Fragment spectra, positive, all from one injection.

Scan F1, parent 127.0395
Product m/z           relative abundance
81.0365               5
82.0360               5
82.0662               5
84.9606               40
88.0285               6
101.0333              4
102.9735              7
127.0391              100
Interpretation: Ion formula probably C6H7O3+. A better scan would help confirm this. It comes off at 1.4 min.

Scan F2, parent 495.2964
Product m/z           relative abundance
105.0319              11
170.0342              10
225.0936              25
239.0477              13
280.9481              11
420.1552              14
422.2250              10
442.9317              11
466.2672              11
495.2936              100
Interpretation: The ion is C28H39N4O4+. A better scan would help confirm this. It comes off at 2.3 min.

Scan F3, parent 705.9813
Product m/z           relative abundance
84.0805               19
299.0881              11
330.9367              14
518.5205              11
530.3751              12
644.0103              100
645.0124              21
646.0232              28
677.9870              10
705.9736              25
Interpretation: Precursor loses CO to 677.9870. Small ions: 84.0805 C5H10N+. Often a marker: 84.0805 (lysine or pipecolate immonium); isomers are possible. No formula scored well. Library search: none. It comes off at 1.4 min.

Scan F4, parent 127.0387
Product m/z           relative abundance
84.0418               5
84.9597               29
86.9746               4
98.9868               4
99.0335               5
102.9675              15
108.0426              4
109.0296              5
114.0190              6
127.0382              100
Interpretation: Ion formula probably C6H7O3+. A better scan would help confirm this. It comes off at 0.7 min.

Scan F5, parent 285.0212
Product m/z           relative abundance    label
92.0480               10
108.0437              10                    C6H6NO+ (loss of C4H4ClN3OS)
156.0116              100                   C6H6NO2S+ from *S(=O)(=O)c1ccc(N)cc1
158.0073              5
216.0334              4
219.0231              4                     C10H7N2O2S+ (loss of H3ClN2)
285.0194              57                    C10H10ClN4O2S+ precursor
Interpretation: [M+H]+ of C10H9ClN4O2S, probably Sulfachloropyridazine, Nc1ccc(S(=O)(=O)Nc2ccc(Cl)nn2)cc1. Confidence 0.85. It comes off at 2.5 min.
Ranked candidates for C10H9ClN4O2S [M+H]+: Sulfachloropyridazine, Nc1ccc(S(=O)(=O)Nc2ccc(Cl)nn2)cc1: 0.85; Sulfaclozine, Nc1ccc(S(=O)(=O)Nc2cncc(Cl)n2)cc1: 0.04; something else: 0.11

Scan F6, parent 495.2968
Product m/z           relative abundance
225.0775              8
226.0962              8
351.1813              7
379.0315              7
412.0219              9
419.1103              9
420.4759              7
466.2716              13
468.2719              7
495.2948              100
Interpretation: The ion is C28H39N4O4+. A better scan would help confirm this. It comes off at 2.3 min.

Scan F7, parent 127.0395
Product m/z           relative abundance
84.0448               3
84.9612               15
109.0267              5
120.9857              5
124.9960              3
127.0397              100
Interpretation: Ion formula probably C6H7O3+. It comes off at 0.6 min.

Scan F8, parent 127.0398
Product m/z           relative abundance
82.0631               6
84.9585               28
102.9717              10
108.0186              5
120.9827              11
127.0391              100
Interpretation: Ion formula probably C6H7O3+. A better scan would help confirm this. It comes off at 0.6 min.

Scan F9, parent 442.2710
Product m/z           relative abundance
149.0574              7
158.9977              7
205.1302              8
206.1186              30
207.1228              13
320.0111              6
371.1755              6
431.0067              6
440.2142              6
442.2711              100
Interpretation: Ion formula probably C25H36N3O4+. A better scan would help confirm this. It comes off at 2.6 min.

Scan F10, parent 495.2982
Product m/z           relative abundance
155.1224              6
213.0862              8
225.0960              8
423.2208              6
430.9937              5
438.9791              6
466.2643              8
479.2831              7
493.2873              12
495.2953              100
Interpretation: The ion is C28H39N4O4+. A better scan would help confirm this. It comes off at 2.3 min.

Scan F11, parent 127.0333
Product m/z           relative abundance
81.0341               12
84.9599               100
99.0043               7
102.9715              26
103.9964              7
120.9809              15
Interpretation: Likely inorganic or metal-containing ion. Confidence 0.80. It comes off at 1.7 min.

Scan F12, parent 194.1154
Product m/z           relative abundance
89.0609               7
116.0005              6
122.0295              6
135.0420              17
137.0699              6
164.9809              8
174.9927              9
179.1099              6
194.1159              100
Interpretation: Ion formula probably C9H17NNaO2+. It comes off at 1.5 min.

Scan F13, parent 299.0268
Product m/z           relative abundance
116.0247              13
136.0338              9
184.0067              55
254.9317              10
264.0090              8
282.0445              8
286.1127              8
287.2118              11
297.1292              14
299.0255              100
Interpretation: The ion is C10H11N4O3S2+. A better scan would help confirm this. It comes off at 2.5 min.

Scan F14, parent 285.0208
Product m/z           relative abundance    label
92.0506               10                    C6H6N+ (loss of C4H4ClN3O2S)
108.0430              20
109.0500              7                     C4H5N4+ (loss of C6H5ClO2S)
142.9405              6
156.0124              100                   C6H6NO2S+ (loss of C4H4ClN3)
157.0137              14
158.0125              8                     C5H5ClN3O+ (loss of C5H5NOS)
159.9974              8
164.9834              6
285.0166              48
Interpretation: [M+H]+ of C10H9ClN4O2S; best candidate, uncertain: Sulfaclozine, Nc1ccc(S(=O)(=O)Nc2cncc(Cl)n2)cc1. Confidence 0.56. It comes off at 2.5 min.
Ranked candidates for C10H9ClN4O2S [M+H]+: Sulfaclozine, Nc1ccc(S(=O)(=O)Nc2cncc(Cl)n2)cc1: 0.56; Sulfachloropyridazine, Nc1ccc(S(=O)(=O)Nc2ccc(Cl)nn2)cc1: 0.36; sulfachlorpyrazine, Nc1ccc(S(=O)(=O)Nc2cnc(Cl)cn2)cc1: 0.03; something else: 0.05

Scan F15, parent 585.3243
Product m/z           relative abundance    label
126.0539              14
146.0895              16
190.9612              12
217.1204              31                    C10H13N6+
227.1047              12                    C11H11N6+
314.1167              16                    C21H16NO2+
314.1738              75
315.1842              35
415.2279              29
585.3209              100                   C26H45N6O9+ precursor
Interpretation: Likely formula C26H44N6O9 ([M+H]+, ion C26H45N6O9+). A better scan would help confirm this. Confidence 0.90. It comes off at 1.9 min.
Ranked candidates for C26H44N6O9 [M+H]+: CC(N)C(=O)NC(C(=O)NC(C(=O)N1CCCC1C(=O)N1CCCC1C(=O)NC(C(=O)O)C(C)O)C(C)O)C(C)C (in silico): 0.12; something else: 0.88

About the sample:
Species: Homo sapiens
Acquired on: impact
Time: day 0
Material: feces
Extract: ethanol-water (9:1)
Method: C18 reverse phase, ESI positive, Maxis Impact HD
Clinical group: healthy
Title: Malawi Legume Study
Tags: Stool, metabolomics
